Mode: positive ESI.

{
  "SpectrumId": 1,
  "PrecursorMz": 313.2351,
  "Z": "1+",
  "peaks": [[95.0851, 68, "C7H11+"], [113.0957, 100, "C7H13O+"], [121.1009, 69, "C9H13+"], [157.1220, 50, "C9H17O2+"], [167.1062, 44, "C10H15O2+"], [253.1586, 44], [259.2041, 42, "C18H27O+ (3 H2O lost)"], [267.1736, 48], [277.2155, 66, "C18H29O2+ (2 H2O lost)"], [295.1692, 85]]
}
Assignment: Ion formula probably C18H33O4+. Elutes at 858 s.

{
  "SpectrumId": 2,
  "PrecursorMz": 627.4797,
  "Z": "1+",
  "peaks": [[81.0695, 68, "C6H9+"], [95.0851, 82, "C7H11+"], [109.1007, 67, "C8H13+"], [121.1008, 97, "C9H13+"], [135.1164, 100, "C10H15+"], [147.1165, 50, "C11H15+"], [149.1322, 69, "C11H17+"], [161.1320, 50, "C12H17+"], [369.3496, 71], [519.4189, 51]]
}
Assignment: Ion C36H67O8+, likely [M+H]+ of C36H66O8; structure open. Elutes at 859 s.

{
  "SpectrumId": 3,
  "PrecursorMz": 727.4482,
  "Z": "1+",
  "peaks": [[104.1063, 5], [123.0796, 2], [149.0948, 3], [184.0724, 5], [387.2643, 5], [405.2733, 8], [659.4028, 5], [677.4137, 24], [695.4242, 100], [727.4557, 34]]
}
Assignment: Tentative formulas, best first: C41H63N2O9+, score 0.09. Losses from the precursor: CH4O to 695.4242. By mass alone: 104.1063 C5H14NO+. Elutes at 878 s.

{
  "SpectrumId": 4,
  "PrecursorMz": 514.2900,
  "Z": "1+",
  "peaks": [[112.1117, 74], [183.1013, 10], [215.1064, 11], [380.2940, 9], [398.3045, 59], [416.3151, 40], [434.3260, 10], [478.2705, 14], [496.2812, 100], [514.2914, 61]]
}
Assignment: Tentative formulas, best first: C27H45ClNO6+, score 0.08. Losses from the precursor: H2O to 496.2812, 2 H2O to 478.2705, HPO3 to 434.3260, H3PO4 to 416.3151. By mass alone: 112.1117 C7H14N+. Elutes at 898 s.

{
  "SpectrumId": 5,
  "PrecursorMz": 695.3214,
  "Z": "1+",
  "peaks": [[184.0728, 1], [347.0930, 5, "C12H20NaO10+"], [421.1299, 1], [533.2706, 47, "C27H42NaO9+"], [534.2730, 7], [695.3224, 100, "C33H52NaO14+ precursor"]]
}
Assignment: Ion formula probably C33H52NaO14+. Elutes at 910 s.

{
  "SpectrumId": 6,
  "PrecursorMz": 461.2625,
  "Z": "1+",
  "peaks": [[135.0801, 3], [173.0956, 5, "C12H13O+"], [209.1165, 16, "C12H17O3+"], [234.1116, 100, "C13H16NO3+"], [251.1618, 4]]
}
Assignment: Ion C25H37N2O6+, likely [M+NH4]+ of C25H33NO6; structure open. Class: Benzene and substituted derivatives. Elutes at 928 s.
Candidates for C25H33NO6 [M+NH4]+, with the chance of each: CC(C)OCC(O)COc1ccc(C(C)(C)c2ccc(OCC3CNC(=O)O3)cc2)cc1 (in silico), p=0.20 | something else, p=0.80

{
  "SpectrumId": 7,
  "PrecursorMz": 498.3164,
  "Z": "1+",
  "peaks": [[86.0961, 4], [104.1066, 51, "C5H14NO+"], [184.0730, 100, "C5H15NO4P+"], [258.1096, 4, "C8H21NO6P+"], [448.2809, 5, "C22H43NO6P+ (CH6O2 lost)"], [498.3193, 10, "C23H49NO8P+ precursor"]]
}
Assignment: Tentatively the lipid LPC 15:0;O (C23H48NO8P, [M+H]+). Elutes at 929 s.

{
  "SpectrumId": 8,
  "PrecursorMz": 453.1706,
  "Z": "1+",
  "peaks": [[195.0623, 12, "C8H12NaO4+"], [209.2008, 3], [210.1847, 59], [226.1796, 4], [227.2113, 25], [281.0988, 53, "C12H18NaO6+"], [367.1353, 37, "C16H24NaO8+ (C4H6O2 lost)"], [417.3465, 3], [418.3311, 3], [453.1721, 100, "C20H30NaO10+ precursor"]]
}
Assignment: Ion C20H30NaO10+, likely [M+Na]+ of C20H30O10; structure open. Elutes at 936 s.
Candidates for C20H30O10 [M+Na]+, with the chance of each: CC1CC(=O)OC(C)CC(=O)OC(C)CC(=O)OC(C)CC(=O)OC(C)CC(=O)O1, p=0.45 | COCOC1C=CC(=O)OC(C)CC(=O)OC(C)C(OCOC)C=CC(=O)OC1C, p=0.06 | CCC1OC(=O)C(CC)OC(=O)C(CC)OC(=O)C(CC)OC(=O)C(CC)OC1=O, p=0.04 | something else, p=0.45

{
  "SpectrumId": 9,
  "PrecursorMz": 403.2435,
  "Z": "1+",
  "peaks": [[109.1009, 2, "C8H13+"], [137.0959, 2, "C9H13O+"], [161.0955, 2, "C11H13O+"], [183.0625, 8, "C7H12NaO4+"], [341.2445, 2, "C21H34NaO2+ (CH2O3 lost)"], [357.2397, 8, "C21H34NaO3+ (CH2O2 lost)"], [367.2493, 3], [371.1820, 2], [385.2299, 11], [403.2446, 100, "C22H36NaO5+ precursor"]]
}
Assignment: Ion formula probably C22H36NaO5+. Elutes at 956 s.

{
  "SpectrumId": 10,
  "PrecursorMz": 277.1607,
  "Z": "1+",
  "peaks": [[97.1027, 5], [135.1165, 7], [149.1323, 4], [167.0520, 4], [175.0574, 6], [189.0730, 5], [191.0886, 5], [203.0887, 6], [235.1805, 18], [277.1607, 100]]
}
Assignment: By mass alone: 149.1323 C11H17+, 135.1165 C10H15+. Elutes at 982 s.

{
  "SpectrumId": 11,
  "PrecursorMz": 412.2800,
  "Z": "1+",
  "peaks": [[62.0597, 100, "C2H8NO+"], [71.0851, 15, "C5H11+"], [75.0436, 55, "C3H7O2+"], [85.1007, 15, "C6H13+"], [98.9837, 16, "H4O4P+"], [142.0259, 25, "C2H9NO4P+"], [155.0100, 18, "C3H8O5P+"], [173.0198, 14, "C3H10O6P+"], [271.2622, 36, "C17H35O2+"], [369.2385, 20, "C17H38O6P+ (C2H5N lost)"]]
}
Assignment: Likely the lipid LPE O-14:0 (C19H42NO6P, [M+H]+). Elutes at 1001 s.

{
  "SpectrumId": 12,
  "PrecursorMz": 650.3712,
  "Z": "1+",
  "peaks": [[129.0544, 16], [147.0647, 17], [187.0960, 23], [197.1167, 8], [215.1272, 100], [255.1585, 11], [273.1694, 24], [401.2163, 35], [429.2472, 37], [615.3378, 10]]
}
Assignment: Tentative formulas, best first: C31H56NO13+, score 0.77. If right, neutral C31H52O13, [M+NH4]+. Under C31H56NO13+: fragment formulas: 615.3378 C31H51O12+, 429.2472 C22H37O8+, 401.2163 C20H33O8+, 273.1694 C14H25O5+, 255.1585 C14H23O4+, 215.1272 C11H19O4+, 197.1167 C11H17O3+, 187.0960 C9H15O4+, 147.0647 C6H11O4+, 129.0544 C6H9O3+. Elutes at 1012 s.

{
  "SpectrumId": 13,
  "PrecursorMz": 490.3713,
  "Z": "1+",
  "peaks": [[86.0960, 2], [104.1066, 61, "C5H14NO+"], [105.1098, 3], [132.1016, 19, "C6H14NO2+"], [178.1069, 7, "C7H16NO4+"], [490.3725, 100, "C26H52NO7+ precursor"]]
}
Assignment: Likely LDGCC 16:0, CCCCCCCCCCCCCCCC(=O)OCC(O)COC(OCC[N+](C)(C)C)C(=O)[O-] or a close isomer (C26H51NO7, [M+H]+). Elutes at 1020 s.
Candidates for C26H51NO7 [M+H]+, with the chance of each: LDGCC 16:0, CCCCCCCCCCCCCCCC(=O)OCC(O)COC(OCC[N+](C)(C)C)C(=O)[O-], p=0.83 | something else, p=0.17

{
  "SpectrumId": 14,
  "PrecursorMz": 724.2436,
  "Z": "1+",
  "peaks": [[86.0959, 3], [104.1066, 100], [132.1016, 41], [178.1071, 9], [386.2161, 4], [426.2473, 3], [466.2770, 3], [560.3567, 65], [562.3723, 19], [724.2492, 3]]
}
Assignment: By mass alone: 132.1016 C6H14NO2+, 104.1066 C5H14NO+. Often a marker: 104.1066 (choline); isomers are possible. Elutes at 1035 s.

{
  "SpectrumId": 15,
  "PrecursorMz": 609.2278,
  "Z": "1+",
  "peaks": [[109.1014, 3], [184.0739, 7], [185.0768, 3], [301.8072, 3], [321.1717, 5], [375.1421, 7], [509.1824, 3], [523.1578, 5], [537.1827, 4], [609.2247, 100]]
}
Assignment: By mass alone: 109.1014 C8H13+. Elutes at 1037 s.

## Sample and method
Source given for the study: environmental samples
Mass spectrometer: LTQ Orbitrap Elite
Sample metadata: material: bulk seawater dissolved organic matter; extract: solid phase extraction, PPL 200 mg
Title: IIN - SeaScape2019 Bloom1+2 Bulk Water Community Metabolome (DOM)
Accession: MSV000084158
